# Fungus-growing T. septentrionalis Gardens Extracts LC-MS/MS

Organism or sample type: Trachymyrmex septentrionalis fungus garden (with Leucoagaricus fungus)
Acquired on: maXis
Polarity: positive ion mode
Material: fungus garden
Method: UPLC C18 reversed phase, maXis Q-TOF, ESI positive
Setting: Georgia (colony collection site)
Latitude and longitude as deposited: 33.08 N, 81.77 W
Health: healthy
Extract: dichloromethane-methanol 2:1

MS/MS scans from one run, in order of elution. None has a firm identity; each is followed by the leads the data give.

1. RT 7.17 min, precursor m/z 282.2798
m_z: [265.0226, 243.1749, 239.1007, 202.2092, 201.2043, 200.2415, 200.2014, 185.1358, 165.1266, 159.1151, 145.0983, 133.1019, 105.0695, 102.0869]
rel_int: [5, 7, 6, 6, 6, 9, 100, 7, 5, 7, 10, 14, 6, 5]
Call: C18H36NO+; most likely C18H35NO as [M+H]+. No structure assigned. This scan alone may not settle the call. Confidence 0.85.
Assigned peaks: 200.2014 C12H26NO+ (loss of C6H10) | 133.1019 C10H13+ | 105.0695 C8H9+

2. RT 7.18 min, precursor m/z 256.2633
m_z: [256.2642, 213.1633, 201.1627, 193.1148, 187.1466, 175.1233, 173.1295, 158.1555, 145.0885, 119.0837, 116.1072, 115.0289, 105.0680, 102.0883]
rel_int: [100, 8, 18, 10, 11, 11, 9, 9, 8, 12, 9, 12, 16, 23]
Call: Ion formula probably C16H34NO+. Some main peaks are unassigned, so the spectrum may be mixed.

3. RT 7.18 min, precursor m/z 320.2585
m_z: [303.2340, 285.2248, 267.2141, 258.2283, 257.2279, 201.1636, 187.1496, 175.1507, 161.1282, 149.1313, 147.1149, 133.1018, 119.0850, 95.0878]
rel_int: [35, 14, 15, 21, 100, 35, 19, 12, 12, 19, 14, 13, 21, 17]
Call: C20H34NO2+; most likely C20H30O2 as [M+NH4]+. No structure assigned. Confidence 0.71.
Assigned peaks: 303.2340 C20H31O2+ (loss of NH3) | 257.2279 C19H29+ (loss of CH5NO2) | 201.1636 C15H21+ | 187.1496 C14H19+ | 149.1313 C11H17+ | 133.1018 C10H13+ | 119.0850 C9H11+

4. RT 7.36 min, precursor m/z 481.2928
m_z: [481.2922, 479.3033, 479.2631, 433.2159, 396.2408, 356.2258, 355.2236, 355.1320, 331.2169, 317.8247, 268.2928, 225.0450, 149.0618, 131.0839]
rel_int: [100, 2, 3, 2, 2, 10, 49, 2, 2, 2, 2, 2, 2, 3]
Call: C28H42NaO5+; most likely C28H42O5 as [M+Na]+. No structure assigned. This scan alone may not settle the call. Confidence 0.77.
Structure candidates for C28H42O5 [M+Na]+, most likely first: Chaxine B, CC(C)C(C)C=CC(C)C1CCC2C(=CC(=O)OC3(C)CCC(O)CC3=O)C(=O)CCC21C, p=0.30 | CC(C)C(C)C=CC(C)C1CCC2C(=CC(=O)OC3CCC(C)(O)C(=O)C3)C(=O)CCC21C, p=0.03 | other, p=0.67
Assigned peaks: 481.2922 C28H42NaO5+ (precursor) | 355.2236 C21H32NaO3+

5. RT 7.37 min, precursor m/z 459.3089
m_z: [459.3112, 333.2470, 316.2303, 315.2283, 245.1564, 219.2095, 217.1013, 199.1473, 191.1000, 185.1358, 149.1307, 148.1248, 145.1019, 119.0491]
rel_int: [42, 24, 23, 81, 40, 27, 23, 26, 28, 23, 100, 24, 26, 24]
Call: Ion formula probably C28H43O5+. This scan alone may not settle the call. Some main peaks are unassigned, so the spectrum may be mixed.

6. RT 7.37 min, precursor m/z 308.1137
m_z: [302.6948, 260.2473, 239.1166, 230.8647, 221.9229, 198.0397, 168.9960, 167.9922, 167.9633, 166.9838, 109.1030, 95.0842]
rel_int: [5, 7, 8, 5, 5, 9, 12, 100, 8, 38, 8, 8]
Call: Likely metal adduct ion. Confidence 0.52.

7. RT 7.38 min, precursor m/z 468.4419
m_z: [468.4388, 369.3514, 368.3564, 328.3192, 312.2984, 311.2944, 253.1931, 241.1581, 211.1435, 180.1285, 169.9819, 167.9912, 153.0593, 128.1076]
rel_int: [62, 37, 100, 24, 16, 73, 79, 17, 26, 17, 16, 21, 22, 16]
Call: Ion formula probably C29H58NO3+. Some main peaks are unassigned, so the spectrum may be mixed.

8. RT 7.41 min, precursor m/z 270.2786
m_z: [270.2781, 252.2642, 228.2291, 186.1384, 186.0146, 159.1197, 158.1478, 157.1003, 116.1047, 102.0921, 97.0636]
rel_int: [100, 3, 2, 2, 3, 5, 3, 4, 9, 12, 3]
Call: Composition C17H36NO+; not identified further.

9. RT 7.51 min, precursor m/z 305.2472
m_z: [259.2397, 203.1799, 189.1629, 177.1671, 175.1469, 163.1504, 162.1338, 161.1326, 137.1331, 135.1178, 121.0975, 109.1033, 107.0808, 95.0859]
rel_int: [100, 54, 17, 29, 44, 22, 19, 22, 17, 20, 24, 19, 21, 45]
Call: Composition C20H33O2+; not identified further.

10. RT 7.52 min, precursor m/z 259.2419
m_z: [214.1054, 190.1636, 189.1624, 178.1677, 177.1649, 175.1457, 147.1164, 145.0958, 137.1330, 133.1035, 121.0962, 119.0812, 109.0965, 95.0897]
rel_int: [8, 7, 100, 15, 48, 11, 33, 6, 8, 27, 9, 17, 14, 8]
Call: Ion formula probably C19H31+. This scan alone may not settle the call.

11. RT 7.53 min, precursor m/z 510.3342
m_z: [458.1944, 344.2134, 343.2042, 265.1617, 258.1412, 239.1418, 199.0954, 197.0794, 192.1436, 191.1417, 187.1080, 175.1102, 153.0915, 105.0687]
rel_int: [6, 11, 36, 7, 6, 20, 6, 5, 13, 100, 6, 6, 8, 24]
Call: Ion formula probably C35H44NO2+. This scan alone may not settle the call. Confidence 0.72.
Assigned peaks: 344.2134 C25H28O+• | 343.2042 C25H27O+ | 239.1418 C17H19O+ | 191.1417 C13H19O+ | 153.0915 C9H13O2+ | 105.0687 C8H9+

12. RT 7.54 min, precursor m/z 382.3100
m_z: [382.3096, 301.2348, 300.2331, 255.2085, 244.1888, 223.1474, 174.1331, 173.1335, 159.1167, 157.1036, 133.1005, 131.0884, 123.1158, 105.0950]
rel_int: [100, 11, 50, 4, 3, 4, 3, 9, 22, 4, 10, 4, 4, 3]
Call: Ion formula probably C26H40NO+. This scan alone may not settle the call. Confidence 0.88.
Structure candidates for C26H39NO [M+H]+, most likely first: C=C1CC23CCC4C(C)(C(=O)NC5CCCCC5)CCCC4(C)C2=CCC1C3, p=0.24 | C=CC1CCC2(C)C3CCC4CC5(C)COCN(C)C5CC4=CC3=CCC12C, p=0.05 | other, p=0.71
Assigned peaks: 382.3096 C26H40NO+ (precursor) | 300.2331 C20H30NO+ (loss of C6H10) | 223.1474 C17H19+ | 173.1335 C13H17+ | 159.1167 C12H15+ | 133.1005 C10H13+ | 123.1158 C9H15+

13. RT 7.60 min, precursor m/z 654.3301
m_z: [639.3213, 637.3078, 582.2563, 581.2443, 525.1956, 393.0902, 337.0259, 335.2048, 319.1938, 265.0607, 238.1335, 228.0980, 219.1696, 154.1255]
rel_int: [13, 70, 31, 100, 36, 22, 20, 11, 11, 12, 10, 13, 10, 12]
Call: Ion formula probably C33H54NO8P2+. This spectrum alone may not be enough to confirm it. Confidence 0.65.
Assigned peaks: 637.3078 C33H51O8P2+ (loss of NH3) | 581.2443 C29H43O8P2+ (loss of C4H11N) | 393.0902 C18H21NO5P2+• | 228.0980 C7H19NO5P+

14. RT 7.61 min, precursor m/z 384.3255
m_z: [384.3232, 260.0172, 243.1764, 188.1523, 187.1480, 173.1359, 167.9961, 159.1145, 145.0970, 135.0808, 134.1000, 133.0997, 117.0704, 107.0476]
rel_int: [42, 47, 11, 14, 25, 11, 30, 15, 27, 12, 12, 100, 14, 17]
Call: Ion formula probably C26H42NO+.

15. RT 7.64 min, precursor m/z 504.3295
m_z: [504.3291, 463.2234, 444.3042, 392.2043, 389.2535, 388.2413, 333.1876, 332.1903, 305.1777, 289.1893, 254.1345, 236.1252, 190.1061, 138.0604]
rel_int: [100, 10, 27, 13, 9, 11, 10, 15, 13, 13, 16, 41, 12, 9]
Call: C27H47NNaO6+; most likely C27H47NO6 as [M+Na]+. No structure assigned. This scan alone may not settle the call. Confidence 0.88.
Assigned peaks: 504.3291 C27H47NNaO6+ (precursor) | 392.2043 C19H31NNaO6+ | 389.2535 C21H36NNaO4+• | 254.1345 C11H21NNaO4+ | 236.1252 C11H19NNaO3+ | 190.1061 C8H16NO4+
